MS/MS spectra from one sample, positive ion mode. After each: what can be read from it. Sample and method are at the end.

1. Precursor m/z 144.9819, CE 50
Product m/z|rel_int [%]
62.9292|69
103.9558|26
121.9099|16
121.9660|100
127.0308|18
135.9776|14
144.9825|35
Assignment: Likely inorganic or metal-containing ion. A better scan would help confirm this. (p = 0.78). Retention 1.8 min.

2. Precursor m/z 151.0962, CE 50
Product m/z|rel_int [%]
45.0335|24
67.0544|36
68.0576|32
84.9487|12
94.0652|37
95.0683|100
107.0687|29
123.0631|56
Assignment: Ion formula probably C6H15O4+. The spectrum may be mixed. Retention 1.8 min.

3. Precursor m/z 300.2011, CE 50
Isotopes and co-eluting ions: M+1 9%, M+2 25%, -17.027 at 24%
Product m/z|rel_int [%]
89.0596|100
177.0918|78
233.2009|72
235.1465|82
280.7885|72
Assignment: Ion formula probably C12H30NO7+. This ion alone may not settle the call. Much of the strong signal is not assigned to this ion. Retention 1.8 min.

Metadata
Mass spectrometer: Thermo Orbitrap Exploris 240
This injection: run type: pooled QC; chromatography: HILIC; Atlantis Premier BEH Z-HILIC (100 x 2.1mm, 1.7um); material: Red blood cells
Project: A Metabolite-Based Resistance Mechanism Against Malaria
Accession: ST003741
